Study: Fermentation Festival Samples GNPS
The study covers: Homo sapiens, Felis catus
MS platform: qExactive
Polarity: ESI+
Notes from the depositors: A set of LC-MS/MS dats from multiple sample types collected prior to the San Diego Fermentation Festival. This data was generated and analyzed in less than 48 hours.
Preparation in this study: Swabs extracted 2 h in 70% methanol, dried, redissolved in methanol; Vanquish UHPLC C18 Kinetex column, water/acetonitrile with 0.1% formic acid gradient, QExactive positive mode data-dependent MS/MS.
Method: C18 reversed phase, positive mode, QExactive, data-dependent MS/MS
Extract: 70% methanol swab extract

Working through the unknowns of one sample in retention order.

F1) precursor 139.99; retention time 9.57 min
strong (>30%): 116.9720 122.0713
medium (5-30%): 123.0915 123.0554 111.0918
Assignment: Unknown.

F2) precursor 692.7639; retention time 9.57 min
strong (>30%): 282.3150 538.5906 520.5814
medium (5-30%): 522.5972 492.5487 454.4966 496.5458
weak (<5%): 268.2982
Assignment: Reads as inorganic or metal-containing ion. Confidence 0.80.

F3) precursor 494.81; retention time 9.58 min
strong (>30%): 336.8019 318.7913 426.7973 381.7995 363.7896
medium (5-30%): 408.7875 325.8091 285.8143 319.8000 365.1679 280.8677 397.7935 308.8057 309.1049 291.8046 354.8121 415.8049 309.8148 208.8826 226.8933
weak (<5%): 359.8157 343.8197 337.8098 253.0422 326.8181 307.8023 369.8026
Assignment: Reads as inorganic or metal-containing ion. Confidence 0.80.

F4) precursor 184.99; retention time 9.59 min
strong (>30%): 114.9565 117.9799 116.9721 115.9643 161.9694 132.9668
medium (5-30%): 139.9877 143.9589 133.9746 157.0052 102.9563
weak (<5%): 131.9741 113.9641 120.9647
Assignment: Reads as inorganic or metal-containing ion. Confidence 0.80.

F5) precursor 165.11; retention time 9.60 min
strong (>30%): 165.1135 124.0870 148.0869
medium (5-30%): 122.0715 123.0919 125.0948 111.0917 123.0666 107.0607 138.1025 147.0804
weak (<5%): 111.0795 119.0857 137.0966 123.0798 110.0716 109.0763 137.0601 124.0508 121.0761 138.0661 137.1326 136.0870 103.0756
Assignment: By mass alone: 111.0917 C6H11N2+.

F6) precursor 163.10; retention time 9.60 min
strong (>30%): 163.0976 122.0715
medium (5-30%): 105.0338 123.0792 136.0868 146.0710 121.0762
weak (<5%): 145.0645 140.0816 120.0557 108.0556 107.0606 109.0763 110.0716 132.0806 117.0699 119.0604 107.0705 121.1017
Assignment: Unassigned.

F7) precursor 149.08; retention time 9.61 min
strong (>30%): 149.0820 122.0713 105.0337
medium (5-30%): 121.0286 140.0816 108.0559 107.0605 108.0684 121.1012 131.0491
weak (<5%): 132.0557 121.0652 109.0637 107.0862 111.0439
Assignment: Not annotated.

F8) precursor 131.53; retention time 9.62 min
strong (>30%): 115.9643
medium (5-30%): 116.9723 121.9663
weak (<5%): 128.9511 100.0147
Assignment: Reads as inorganic or metal-containing ion. Confidence 0.80.

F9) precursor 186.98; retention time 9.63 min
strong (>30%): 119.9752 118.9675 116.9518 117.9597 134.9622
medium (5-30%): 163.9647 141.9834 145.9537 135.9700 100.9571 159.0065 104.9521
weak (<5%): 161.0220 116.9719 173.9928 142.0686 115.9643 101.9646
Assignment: Reads as inorganic or metal-containing ion. Confidence 0.80.

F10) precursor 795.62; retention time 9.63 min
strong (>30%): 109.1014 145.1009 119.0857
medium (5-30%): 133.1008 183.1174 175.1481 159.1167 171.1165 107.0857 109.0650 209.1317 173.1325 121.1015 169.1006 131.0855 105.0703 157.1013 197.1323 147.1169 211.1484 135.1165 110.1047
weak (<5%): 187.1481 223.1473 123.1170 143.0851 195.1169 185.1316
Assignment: By mass alone: 173.1325 C13H17+, 171.1165 C13H15+, 169.1006 C13H13+, 159.1167 C12H15+, 157.1013 C12H13+, 147.1169 C11H15+, 145.1009 C11H13+, 135.1165 C10H15+, 133.1008 C10H13+, 131.0855 C10H11+, 119.0857 C9H11+, 109.1014 C8H13+, 109.0650 C7H9O+, 107.0857 C8H11+, 105.0703 C8H9+.

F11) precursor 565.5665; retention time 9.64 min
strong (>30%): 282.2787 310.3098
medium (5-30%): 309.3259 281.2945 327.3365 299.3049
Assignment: Not annotated.

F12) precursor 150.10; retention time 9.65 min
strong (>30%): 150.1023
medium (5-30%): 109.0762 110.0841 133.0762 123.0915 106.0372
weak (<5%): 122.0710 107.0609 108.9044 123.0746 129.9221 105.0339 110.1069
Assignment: No annotation.

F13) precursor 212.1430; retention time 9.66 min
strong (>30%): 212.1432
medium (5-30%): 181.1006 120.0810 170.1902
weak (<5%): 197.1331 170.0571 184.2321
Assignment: By mass alone: 120.0810 C8H10N+.

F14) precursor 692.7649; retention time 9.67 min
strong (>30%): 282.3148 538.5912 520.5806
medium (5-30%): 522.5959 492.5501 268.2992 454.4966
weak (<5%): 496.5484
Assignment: Reads as inorganic or metal-containing ion. Confidence 0.80.

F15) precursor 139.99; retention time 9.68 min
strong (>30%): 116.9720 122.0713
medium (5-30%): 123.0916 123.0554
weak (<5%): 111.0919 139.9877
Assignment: Unassigned.
